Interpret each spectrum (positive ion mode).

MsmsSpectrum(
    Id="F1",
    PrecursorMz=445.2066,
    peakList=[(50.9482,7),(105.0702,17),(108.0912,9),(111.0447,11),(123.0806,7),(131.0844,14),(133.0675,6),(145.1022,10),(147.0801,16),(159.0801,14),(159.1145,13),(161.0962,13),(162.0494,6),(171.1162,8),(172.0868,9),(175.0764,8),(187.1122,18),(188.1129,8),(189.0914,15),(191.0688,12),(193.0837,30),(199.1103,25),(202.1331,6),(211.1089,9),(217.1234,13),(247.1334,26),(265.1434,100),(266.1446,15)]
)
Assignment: Neutral losses: C6H12O6 to 265.1434. Peaks explained: 265.1434 C15H21O4+, 247.1334 C15H19O3+, 189.0914 C12H13O2+, 187.1122 C13H15O+, 147.0801 C10H11O+, 105.0702 C8H9+. Tentatively dihydrophaseic acid 4-O-glucoside, CC(C=CC1(O)C2(C)COC1(C)CC(OC1OC(CO)C(O)C(O)C1O)C2)=CC(=O)O or a related isomer (C21H32O10, [M+H]+). Likely class: Prenol lipids. RT = 2.5 min.
Chance of each structure for C21H32O10 [M+H]+: dihydrophaseic acid 4-O-glucoside, CC(C=CC1(O)C2(C)COC1(C)CC(OC1OC(CO)C(O)C(O)C1O)C2)=CC(=O)O (0.69); other (0.31)

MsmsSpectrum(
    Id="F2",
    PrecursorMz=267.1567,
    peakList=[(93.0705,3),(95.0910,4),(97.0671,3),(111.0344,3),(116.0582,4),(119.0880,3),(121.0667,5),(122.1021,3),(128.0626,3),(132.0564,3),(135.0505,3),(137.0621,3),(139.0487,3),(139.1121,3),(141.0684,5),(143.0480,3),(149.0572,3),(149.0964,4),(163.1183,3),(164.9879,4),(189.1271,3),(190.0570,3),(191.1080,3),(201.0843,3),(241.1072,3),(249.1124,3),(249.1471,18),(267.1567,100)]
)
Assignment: Neutral losses: H2O to 249.1471. Best ion formula, uncertain: C13H24NaO4+. RT = 2.9 min

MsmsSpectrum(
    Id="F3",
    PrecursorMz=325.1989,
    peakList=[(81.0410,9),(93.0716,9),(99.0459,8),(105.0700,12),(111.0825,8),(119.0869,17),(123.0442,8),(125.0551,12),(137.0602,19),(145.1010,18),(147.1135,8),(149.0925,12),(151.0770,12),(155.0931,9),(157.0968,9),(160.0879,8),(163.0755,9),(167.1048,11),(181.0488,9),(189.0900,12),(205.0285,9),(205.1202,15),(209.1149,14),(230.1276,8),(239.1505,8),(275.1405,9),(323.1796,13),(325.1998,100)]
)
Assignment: Best ion formula, uncertain: C18H29O5+. This spectrum alone may not be enough to confirm it. RT = 3.2 min

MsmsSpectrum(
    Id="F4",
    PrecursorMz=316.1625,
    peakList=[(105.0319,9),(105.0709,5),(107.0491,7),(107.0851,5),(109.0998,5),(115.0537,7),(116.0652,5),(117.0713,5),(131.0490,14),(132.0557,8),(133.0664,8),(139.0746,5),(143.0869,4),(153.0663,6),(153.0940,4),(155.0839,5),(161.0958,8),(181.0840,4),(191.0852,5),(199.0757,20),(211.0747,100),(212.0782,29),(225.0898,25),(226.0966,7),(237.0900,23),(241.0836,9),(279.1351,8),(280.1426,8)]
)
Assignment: Reads as metal adduct ion. RT = 3.5 min

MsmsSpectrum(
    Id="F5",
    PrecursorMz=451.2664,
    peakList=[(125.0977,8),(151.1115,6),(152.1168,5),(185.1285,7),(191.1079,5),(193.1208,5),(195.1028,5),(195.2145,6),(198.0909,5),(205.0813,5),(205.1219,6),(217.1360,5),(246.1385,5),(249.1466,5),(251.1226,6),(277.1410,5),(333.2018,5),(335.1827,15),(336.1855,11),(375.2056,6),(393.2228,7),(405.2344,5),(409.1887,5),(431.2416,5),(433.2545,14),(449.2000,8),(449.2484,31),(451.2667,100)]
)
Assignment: Neutral losses: H2O to 433.2545. No confident formula. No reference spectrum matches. RT = 4.0 min

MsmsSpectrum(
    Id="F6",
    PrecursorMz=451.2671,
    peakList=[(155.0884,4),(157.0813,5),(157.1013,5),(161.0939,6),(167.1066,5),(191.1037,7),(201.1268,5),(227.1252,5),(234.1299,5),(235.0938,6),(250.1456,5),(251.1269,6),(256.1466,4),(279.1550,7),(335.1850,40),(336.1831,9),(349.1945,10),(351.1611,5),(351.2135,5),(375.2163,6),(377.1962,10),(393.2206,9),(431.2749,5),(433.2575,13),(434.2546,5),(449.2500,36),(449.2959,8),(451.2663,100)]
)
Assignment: Neutral losses: H2O to 433.2575. Fragments: 433.2575 C23H38NaO6+, 335.1850 C17H28NaO5+, 279.1550 C14H24NaO4+, 235.0938 C11H16NaO4+, 191.1037 C10H16NaO2+, 161.0939 C9H14NaO+. Best ion formula, uncertain: C23H40NaO7+. RT = 4.0 min

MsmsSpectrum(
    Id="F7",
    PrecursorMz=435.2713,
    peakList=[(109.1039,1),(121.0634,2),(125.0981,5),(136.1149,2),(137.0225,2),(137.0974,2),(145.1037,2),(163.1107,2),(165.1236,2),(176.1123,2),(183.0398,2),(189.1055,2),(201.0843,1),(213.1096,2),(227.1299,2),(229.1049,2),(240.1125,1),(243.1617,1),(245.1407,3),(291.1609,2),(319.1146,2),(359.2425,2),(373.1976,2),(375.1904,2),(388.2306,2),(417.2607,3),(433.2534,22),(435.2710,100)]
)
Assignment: Neutral losses: H2O to 417.2607. Best ion formula, uncertain: C23H40NaO6+. RT = 4.5 min

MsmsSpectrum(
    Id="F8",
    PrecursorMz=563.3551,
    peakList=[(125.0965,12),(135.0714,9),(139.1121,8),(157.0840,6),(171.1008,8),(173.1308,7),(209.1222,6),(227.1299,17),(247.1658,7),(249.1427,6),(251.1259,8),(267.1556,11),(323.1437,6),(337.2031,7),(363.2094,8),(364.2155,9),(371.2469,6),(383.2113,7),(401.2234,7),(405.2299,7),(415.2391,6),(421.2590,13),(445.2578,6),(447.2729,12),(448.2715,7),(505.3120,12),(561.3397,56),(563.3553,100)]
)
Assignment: Main product ions: 505.3120 C27H46NaO7+, 447.2729 C24H40NaO6+, 267.1556 C13H24NaO4+, 125.0965 C8H13O+. Best ion formula, uncertain: C30H52NaO8+. RT = 4.8 min

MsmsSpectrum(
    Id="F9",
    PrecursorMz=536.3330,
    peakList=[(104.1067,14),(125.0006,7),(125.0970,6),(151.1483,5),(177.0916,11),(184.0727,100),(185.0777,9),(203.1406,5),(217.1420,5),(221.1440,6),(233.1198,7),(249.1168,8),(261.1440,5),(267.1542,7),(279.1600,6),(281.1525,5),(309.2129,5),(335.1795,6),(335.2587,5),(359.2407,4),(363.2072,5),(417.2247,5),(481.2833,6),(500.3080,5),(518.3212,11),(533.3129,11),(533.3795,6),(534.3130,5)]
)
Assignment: Neutral losses: H2O to 518.3212. Peaks explained: 184.0727 C5H15NO4P+, 104.1067 C5H14NO+. Tentatively the lipid LPC 18:2;O (C26H50NO8P, [M+H]+). RT = 4.9 min

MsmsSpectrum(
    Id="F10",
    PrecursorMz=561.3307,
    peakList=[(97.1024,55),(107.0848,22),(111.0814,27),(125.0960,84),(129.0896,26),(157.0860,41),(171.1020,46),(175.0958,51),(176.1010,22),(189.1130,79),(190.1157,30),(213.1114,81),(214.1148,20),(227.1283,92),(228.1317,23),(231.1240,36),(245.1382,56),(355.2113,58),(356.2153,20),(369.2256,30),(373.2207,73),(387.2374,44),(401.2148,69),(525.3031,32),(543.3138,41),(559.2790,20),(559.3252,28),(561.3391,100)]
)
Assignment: Low-mass fragments fit 171.1020 C9H15O3+, 111.0814 C7H11O+, 107.0848 C8H11+. No confident formula. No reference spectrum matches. RT = 4.9 min

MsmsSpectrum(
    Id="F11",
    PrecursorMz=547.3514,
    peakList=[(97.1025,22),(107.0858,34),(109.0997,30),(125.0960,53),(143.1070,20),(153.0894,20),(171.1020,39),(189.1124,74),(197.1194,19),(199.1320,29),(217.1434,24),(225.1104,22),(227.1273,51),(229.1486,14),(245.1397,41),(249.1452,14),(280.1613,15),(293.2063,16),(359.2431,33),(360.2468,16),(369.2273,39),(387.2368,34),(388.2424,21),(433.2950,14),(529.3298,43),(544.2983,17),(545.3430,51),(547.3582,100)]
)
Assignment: Low-mass fragments fit 143.1070 C8H15O2+, 107.0858 C8H11+. No confident formula. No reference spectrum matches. RT = 5.0 min

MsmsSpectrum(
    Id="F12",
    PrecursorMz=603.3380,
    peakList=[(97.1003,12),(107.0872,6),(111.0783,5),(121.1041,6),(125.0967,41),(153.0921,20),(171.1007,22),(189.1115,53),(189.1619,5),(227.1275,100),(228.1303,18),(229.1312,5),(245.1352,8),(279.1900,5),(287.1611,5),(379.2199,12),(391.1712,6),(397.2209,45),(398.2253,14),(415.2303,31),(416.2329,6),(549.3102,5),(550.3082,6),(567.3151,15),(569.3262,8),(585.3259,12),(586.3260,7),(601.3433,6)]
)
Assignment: Neutral losses: H2O to 585.3259, 2 H2O to 567.3151. Fragments: 227.1275 C12H19O4+, 189.1115 C9H17O4+. Best ion formula, uncertain: C30H51O12+. RT = 5.2 min

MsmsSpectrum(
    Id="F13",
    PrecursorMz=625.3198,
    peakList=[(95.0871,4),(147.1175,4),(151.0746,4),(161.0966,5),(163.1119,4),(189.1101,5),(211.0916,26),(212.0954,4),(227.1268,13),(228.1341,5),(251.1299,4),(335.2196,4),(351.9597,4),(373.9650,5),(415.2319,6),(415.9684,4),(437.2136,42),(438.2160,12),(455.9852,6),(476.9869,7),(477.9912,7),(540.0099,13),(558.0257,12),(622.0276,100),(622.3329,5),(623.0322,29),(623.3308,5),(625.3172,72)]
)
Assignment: Ion formula C30H50NaO12+; adduct and structure open. Much of the strong signal is not assigned to this ion. RT = 5.3 min

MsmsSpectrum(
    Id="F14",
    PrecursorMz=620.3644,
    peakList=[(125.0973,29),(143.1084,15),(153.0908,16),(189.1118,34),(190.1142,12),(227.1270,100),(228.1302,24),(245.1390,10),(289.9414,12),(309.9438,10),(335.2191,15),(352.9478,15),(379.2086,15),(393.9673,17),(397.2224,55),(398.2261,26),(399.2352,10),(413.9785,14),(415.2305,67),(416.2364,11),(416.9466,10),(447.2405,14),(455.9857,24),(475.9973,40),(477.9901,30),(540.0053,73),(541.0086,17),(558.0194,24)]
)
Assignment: Best ion formula, uncertain: C30H54NO12+. RT = 5.3 min

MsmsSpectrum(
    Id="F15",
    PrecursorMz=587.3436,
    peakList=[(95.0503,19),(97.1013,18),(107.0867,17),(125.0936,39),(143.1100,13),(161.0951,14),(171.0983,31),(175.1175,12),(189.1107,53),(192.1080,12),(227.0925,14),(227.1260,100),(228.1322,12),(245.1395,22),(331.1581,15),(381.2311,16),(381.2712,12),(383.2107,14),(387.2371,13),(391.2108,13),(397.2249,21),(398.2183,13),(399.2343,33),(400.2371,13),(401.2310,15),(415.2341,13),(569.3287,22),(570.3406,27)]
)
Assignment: Best ion formula, uncertain: C30H51O11+. A better scan would help confirm this. RT = 5.5 min

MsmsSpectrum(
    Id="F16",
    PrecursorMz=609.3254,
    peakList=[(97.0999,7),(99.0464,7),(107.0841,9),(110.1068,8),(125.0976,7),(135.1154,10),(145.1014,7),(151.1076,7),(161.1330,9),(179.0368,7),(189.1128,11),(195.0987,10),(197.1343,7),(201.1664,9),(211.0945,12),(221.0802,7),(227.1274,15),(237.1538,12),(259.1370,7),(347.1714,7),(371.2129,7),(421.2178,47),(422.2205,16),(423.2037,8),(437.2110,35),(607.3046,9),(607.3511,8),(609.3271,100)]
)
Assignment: Best ion formula, uncertain: C30H50NaO11+. This ion alone may not settle the call. RT = 5.5 min

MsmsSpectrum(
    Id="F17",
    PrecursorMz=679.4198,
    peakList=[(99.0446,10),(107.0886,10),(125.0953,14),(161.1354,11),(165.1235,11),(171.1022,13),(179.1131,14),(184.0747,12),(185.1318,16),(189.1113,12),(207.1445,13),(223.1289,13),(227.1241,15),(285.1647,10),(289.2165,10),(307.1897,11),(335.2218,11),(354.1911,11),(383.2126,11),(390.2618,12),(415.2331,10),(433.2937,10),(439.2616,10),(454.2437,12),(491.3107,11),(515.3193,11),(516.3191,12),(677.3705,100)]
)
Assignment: Low-mass fragments fit 171.1022 C9H15O3+, 99.0446 C5H7O2+. No confident formula. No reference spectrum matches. RT = 5.8 min

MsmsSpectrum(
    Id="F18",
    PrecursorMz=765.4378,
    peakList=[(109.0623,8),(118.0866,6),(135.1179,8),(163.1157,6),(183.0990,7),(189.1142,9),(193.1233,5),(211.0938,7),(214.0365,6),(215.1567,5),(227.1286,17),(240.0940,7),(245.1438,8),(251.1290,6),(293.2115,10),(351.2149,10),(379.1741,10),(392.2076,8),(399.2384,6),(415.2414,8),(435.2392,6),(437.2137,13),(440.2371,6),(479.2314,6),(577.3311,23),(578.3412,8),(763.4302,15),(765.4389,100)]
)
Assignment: Low-mass fragments fit 135.1179 C10H15+, 118.0866 C5H12NO2+. No confident formula. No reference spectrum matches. RT = 5.8 min

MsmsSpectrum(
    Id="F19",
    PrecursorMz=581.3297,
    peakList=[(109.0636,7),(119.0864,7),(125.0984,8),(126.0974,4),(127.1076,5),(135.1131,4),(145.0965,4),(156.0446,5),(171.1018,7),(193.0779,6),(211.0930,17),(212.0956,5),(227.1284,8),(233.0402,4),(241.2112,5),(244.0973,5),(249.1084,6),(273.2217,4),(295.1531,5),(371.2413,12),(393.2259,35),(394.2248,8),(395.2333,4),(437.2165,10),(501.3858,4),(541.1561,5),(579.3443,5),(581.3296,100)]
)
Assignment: Best ion formula, uncertain: C29H50NaO10+. RT = 6.3 min

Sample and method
Organism or sample type: Homo sapiens
Acquired on: maXis
Clinical group: transplant recipients, chronic illness
Treatment: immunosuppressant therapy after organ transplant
Time: clinic visit
Side: Left
Extract: methanol 100%
Method: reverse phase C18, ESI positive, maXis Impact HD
Material: hand skin swab
Study: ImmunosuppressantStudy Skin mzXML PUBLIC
